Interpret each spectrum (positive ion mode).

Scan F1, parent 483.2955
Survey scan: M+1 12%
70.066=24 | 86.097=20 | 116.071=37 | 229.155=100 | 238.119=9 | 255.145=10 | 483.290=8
By mass alone: 116.071 C5H10NO2+, 86.097 C5H12N+, 70.066 C4H8N+. Often a marker: 86.097 (leucine or isoleucine immonium), 70.066 (proline immonium); isomers are possible. Retention 5.3 min.

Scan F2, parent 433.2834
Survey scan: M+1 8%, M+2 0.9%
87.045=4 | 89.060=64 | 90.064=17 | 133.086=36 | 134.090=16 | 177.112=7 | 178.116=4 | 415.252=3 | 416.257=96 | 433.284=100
Composition C18H42NO10+; not identified further. What was isolated is the M+1 isotope of that ion. Retention 3.4 min.

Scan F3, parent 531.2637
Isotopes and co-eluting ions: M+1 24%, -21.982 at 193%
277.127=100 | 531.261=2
Best ion formula, uncertain: C22H36N8NaO6+. Another ion of the same compound would help confirm this. Retention 5.3 min.

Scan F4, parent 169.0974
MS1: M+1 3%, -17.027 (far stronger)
70.066=34 C4H8N+ (loss of C4H5NO2) | 72.045=6 C3H6NO+ (loss of C5H7NO) | 89.060=1 | 94.109=2 | 95.061=5 C5H7N2+ (loss of C3H6O2) | 96.081=1 C6H10N+ (loss of C2H3NO2) | 98.060=16 C5H8NO+ (loss of C3H5NO) | 107.873=1 | 123.092=4 C7H11N2+ (loss of CH2O2) | 141.102=2 C7H13N2O+ (loss of CO) | 151.087=16 C8H11N2O+ (loss of H2O) | 152.071=6 C8H10NO2+ (loss of NH3) | 152.100=1 | 169.097=100 C8H13N2O2+ precursor
[M+H]+ of C8H12N2O2; best candidate, uncertain: Cyclo(-Ala-Pro), CC1N=C(O)C2CCCN2C1=O. Retention 4.0 min.
Ranked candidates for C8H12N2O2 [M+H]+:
  Cyclo(-Ala-Pro), CC1N=C(O)C2CCCN2C1=O, p=0.63
  N-prop-2-enoylpyrrolidine-2-carboxamide, C=CC(=O)NC(=O)C1CCCN1, p=0.04
  something else, p=0.33

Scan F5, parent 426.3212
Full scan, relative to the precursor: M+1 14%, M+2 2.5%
79.055=5 C6H7+ | 81.071=5 C6H9+ | 91.055=6 C7H7+ | 93.071=5 C7H9+ | 105.070=9 C8H9+ | 107.086=5 C8H11+ | 119.086=6 C9H11+ | 131.086=4 | 145.101=4 C11H13+ | 337.253=9 C24H33O+ (loss of H11NO4) | 355.263=100 C24H35O2+ (loss of H9NO3) | 373.274=57 C24H37O3+ (loss of 2 H2O + NH3) | 391.284=15 C24H39O4+ (loss of H2O + NH3) | 426.321=22 C24H44NO5+ precursor
[M+NH4]+ of C24H40O5; probably Muricholic acid, CC(CCC(=O)O)C1CCC2C3C(O)C(O)C4CC(O)CCC4(C)C3CCC12C or a near isomer. Likely class: Steroids and steroid derivatives. Retention 4.3 min.
Ranked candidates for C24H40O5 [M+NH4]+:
  Muricholic acid, CC(CCC(=O)O)C1CCC2C3C(O)C(O)C4CC(O)CCC4(C)C3CCC12C, p=0.34
  CC(CCC(=O)O)C1CCC2C3C(O)CC4CC(O)CCC4(C)C3C(O)CC12C, p=0.05
  something else, p=0.61

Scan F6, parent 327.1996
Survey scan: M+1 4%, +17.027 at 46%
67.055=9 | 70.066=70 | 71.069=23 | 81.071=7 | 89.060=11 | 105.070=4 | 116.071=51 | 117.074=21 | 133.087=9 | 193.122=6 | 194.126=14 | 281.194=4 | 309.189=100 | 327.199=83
Composition C17H28NO5+; not identified further. What was isolated is the M+1 isotope of that ion. Retention 3.6 min.

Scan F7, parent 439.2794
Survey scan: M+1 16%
69.071=3 | 70.066=50 C4H8N+ | 86.097=52 C5H12N+ | 116.071=100 C5H10NO2+ | 211.144=2 | 229.155=3 | 296.222=7 C17H30NO3+ | 324.217=46 C18H30NO4+ | 326.207=3 | 421.270=4 C23H37N2O5+ (loss of H2O)
Ion C23H39N2O6+, likely [M+H]+ of C23H38N2O6; structure open. Likely class: Carboxylic acids and derivatives. Retention 3.4 min.
Ranked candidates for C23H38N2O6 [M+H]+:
  CCC(C)C(NC(=O)CC1CCC(=O)C1CCCCCO)C(=O)N1CCCC1C(=O)O (in silico), p=0.12
  something else, p=0.88

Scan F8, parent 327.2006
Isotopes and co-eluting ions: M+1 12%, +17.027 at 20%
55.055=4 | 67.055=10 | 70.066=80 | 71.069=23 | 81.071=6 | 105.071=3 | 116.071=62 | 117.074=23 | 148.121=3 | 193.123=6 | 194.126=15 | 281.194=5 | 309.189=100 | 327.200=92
By mass alone: 116.071 C5H10NO2+, 81.071 C6H9+, 70.066 C4H8N+. Often a marker: 70.066 (proline immonium); isomers are possible. Retention 3.9 min.

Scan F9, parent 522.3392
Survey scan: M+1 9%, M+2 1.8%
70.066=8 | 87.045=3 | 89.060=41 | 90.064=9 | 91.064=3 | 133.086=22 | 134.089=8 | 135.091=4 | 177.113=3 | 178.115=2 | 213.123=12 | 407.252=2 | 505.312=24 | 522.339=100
Likely undecaethylene glycol, OCCOCCOCCOCCOCCOCCOCCOCCOCCOCCOCCO (C22H46O12, [M+NH4]+). What was isolated is the M+2 isotope of that ion. Retention 3.3 min.

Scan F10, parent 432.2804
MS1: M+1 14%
70.066=4 | 87.045=4 | 89.060=86 C4H9O2+ from *CCOCCO | 133.086=60 C6H13O3+ from *CCOCCOCCO | 177.112=15 C8H17O4+ from *CCOCCOCCOCCO | 213.124=6 | 415.254=95 C18H39O10+ (loss of NH3) | 432.280=100 C18H42NO10+ precursor
Likely Nonaethylene glycol, OCCOCCOCCOCCOCCOCCOCCOCCOCCO (C18H38O10, [M+NH4]+). Likely class: Organooxygen compounds. Retention 3.8 min.
Ranked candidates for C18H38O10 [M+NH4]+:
  Nonaethylene glycol, OCCOCCOCCOCCOCCOCCOCCOCCOCCO, p=0.86
  something else, p=0.14

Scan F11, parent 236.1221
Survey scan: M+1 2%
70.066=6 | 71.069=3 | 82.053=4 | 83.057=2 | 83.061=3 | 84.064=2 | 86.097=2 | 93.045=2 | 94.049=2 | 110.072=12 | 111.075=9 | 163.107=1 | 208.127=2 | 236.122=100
Likely Cyclo(his-pro), O=C1C(Cc2cnc[nH]2)N=C(O)C2CCCN12 (C11H14N4O2, [M+H]+). Likely class: Carboxylic acids and derivatives. What was isolated is the M+1 isotope of that ion. Retention 4.4 min.

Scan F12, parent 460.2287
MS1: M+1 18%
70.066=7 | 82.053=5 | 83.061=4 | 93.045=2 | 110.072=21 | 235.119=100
Candidate ion formulas, none certain: C20H34N3O9+ 0.59. If right, neutral C20H33N3O9, [M+H]+. If C20H34N3O9+: assigned ions: 235.119 C10H19O6+, 110.072 C5H8N3+, 70.066 C4H8N+. Retention 4.8 min.

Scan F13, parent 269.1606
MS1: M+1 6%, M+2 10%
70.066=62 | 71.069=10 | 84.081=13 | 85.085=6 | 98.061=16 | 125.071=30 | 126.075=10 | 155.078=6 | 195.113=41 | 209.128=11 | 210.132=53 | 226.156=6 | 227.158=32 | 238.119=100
Neutral losses: CH5N to 238.119. By mass alone: 125.071 C6H9N2O+, 98.061 C5H8NO+, 84.081 C5H10N+, 70.066 C4H8N+. Often a marker: 70.066 (proline immonium); isomers are possible. Retention 4.0 min.

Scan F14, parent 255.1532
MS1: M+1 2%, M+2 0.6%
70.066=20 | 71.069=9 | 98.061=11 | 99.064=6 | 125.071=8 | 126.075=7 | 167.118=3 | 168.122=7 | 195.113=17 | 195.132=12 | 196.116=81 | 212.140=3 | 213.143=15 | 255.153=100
Composition C12H20N3O3+; not identified further. What was isolated is the M+1 isotope of that ion. Retention 3.8 min.

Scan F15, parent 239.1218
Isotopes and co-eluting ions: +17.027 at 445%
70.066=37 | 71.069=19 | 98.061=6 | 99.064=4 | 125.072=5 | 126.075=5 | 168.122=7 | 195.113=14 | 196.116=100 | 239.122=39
Best ion formula, uncertain: C11H16N3O3+. What was isolated is the M+1 isotope of that ion. Retention 4.9 min.

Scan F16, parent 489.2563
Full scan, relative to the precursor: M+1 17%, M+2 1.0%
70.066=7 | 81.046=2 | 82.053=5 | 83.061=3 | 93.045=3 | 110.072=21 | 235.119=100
By mass alone: 70.066 C4H8N+. Candidate ion formulas, none certain: C21H37N4O9+ 0.29. Retention 5.1 min.

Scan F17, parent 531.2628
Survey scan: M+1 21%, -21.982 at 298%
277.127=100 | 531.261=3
Best ion formula, uncertain: C22H36N8NaO6+. Another ion of the same compound would help confirm this. Retention 5.1 min.

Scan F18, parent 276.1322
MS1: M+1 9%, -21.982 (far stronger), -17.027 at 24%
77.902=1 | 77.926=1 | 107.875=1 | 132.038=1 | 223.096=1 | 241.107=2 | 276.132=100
Composition C12H19N3NaO3+; not identified further. Another ion of the same compound would help confirm this. Retention 4.1 min.

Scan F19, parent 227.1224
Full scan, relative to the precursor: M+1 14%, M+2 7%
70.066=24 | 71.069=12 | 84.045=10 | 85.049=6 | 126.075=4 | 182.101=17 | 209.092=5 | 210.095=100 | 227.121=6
Composition C10H16N3O3+; not identified further. What was isolated is the M+1 isotope of that ion. Retention 4.6 min.

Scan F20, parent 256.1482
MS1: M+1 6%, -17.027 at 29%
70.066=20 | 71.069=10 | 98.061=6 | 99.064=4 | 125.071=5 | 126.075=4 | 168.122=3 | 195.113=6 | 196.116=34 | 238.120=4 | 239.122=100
Best ion formula, uncertain: C11H19N4O3+. What was isolated is the M+1 isotope of that ion. Retention 4.9 min.

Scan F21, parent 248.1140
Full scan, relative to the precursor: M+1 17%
58.940=1 | 75.872=1 | 94.874=1 | 95.077=1 | 96.069=1 | 189.103=1 | 202.072=12 C9H8N5O+ (loss of C2H6O) | 204.115=1 | 214.073=8 C10H8N5O+ (loss of CH6O) | 215.081=6 C10H9N5O+• | 216.089=1 C10H10N5O+ (loss of CH4O) | 230.104=4 C11H12N5O+ (loss of H2O) | 248.115=100 C11H14N5O2+ precursor
Best ion formula, uncertain: C11H14N5O2+. Retention 4.5 min.
Ranked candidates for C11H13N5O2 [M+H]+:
  CC(CO)c1cn2c3nc[nH]c3c(=O)n(C)c2n1 (in silico), p=0.15
  something else, p=0.85

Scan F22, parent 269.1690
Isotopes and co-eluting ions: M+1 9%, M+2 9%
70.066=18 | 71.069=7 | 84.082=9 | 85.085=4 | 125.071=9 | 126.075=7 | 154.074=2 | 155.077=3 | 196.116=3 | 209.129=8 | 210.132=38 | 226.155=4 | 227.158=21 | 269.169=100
Composition C13H22N3O3+; not identified further. What was isolated is the M+1 isotope of that ion. Retention 3.7 min.

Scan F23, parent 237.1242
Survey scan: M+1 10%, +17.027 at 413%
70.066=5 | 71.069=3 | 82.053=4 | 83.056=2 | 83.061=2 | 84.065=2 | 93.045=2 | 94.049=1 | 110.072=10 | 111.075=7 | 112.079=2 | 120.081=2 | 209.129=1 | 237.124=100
Neutral losses: CO to 209.129. By mass alone: 120.081 C8H10N+, 93.045 C5H5N2+, 83.061 C4H7N2+, 70.066 C4H8N+. Often a marker: 120.081 (phenylalanine immonium), 70.066 (proline immonium); isomers are possible. Retention 4.5 min.

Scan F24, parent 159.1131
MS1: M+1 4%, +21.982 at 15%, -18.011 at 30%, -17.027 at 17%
58.066=2 | 72.045=7 C3H6NO+ (loss of C4H9NO) | 72.082=7 C4H10N+ (loss of C3H5NO2) | 99.092=17 C5H11N2+ (loss of C2H4O2) | 100.076=100 C5H10NO+ (loss of C2H5NO) | 114.092=22 C6H12NO+ (loss of CH3NO) | 117.103=30 C5H13N2O+ (loss of C2H2O) | 131.118=10 C6H15N2O+ (loss of CO) | 159.113=18 C7H15N2O2+ precursor
[M+H]+ of C7H14N2O2; best candidate, uncertain: N-(3-acetamidopropyl)acetamide, CC(=O)NCCCNC(C)=O. Likely class: Carboxylic acids and derivatives. Retention 4.1 min.
Ranked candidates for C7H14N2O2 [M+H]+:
  N-(3-acetamidopropyl)acetamide, CC(=O)NCCCNC(C)=O, p=0.69
  something else, p=0.31

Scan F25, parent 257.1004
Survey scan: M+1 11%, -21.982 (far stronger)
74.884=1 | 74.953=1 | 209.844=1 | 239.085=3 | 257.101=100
Composition C11H14N4NaO2+; not identified further. Another ion of the same compound would help confirm this. Retention 4.6 min.

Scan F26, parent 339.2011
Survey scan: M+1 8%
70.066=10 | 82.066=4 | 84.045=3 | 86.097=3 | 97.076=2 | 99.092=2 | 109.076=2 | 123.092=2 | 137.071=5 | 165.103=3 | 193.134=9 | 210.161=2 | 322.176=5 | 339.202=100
Neutral losses: NH3 to 322.176. By mass alone: 165.103 C9H13N2O+, 123.092 C7H11N2+, 109.076 C6H9N2+, 99.092 C5H11N2+, 97.076 C5H9N2+, 86.097 C5H12N+, 84.045 C4H6NO+, 82.066 C5H8N+, 70.066 C4H8N+. Often a marker: 86.097 (leucine or isoleucine immonium), 84.045 (glutamate or glutamine fragment), 70.066 (proline immonium); isomers are possible. Candidate ion formulas, none certain: C14H28N4NaO4+ 0.36. Retention 4.6 min.

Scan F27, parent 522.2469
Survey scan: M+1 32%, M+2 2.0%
70.066=40 C4H8N+ | 112.076=16 C6H10NO+ | 213.123=6 | 214.108=6 C10H16NO4+ | 217.134=7 C13H17N2O+ | 232.118=13 C10H18NO5+ | 245.129=7 C14H17N2O2+ | 341.149=6 C19H21N2O4+ | 343.165=13 C19H23N2O4+ | 389.171=6 C20H25N2O6+ | 438.202=14 C24H28N3O5+ (loss of CH8O4) | 486.224=28 C25H32N3O7+ (loss of 2 H2O) | 504.234=20 C25H34N3O8+ (loss of H2O) | 522.245=100 C25H36N3O9+ precursor
Ion C25H36N3O9+, likely [M+H]+ of C25H35N3O9; structure open. Likely class: Carboxylic acids and derivatives. A better scan would help confirm this. Retention 3.7 min.
Ranked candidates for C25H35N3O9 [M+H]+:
  O=C(CNC(Cc1ccccc1)C(=O)N1CCCC1C(=O)N1CCCC1C(=O)O)C(O)C(O)C(O)CO (in silico), p=0.12
  O=C(O)C1CCCN1C(=O)C1CCCN1C(=O)C(Cc1ccccc1)NCC1(O)OC(CO)C(O)C1O (in silico), p=0.03
  something else, p=0.85

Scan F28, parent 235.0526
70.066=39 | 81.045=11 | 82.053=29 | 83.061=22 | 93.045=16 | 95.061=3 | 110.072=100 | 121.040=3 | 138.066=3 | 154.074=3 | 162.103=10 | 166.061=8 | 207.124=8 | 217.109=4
By mass alone: 93.045 C5H5N2+, 83.061 C4H7N2+, 81.045 C4H5N2+, 70.066 C4H8N+. Often a marker: 70.066 (proline immonium); isomers are possible. The spectrum may be mixed. Retention 4.9 min.

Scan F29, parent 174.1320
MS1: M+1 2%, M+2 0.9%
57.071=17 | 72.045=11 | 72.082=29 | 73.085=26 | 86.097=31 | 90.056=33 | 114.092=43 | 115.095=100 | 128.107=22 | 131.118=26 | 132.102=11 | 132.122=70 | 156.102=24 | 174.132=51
Composition C8H17N2O2+; not identified further. Likely class: Carboxylic acids and derivatives. What was isolated is the M+1 isotope of that ion. Retention 3.8 min.

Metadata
Organism: Homo sapiens
Acquired on: Thermo Q Exactive HF hybrid Orbitrap
Time: infancy
Material: feces
Clinical group: not peanut allergic (tolerant)
This injection: allergic infant: Tolerant infant; chromatography: HILIC; SeQuant ZIC-pHILIC (150 x 2.1 mm,5um)
Study: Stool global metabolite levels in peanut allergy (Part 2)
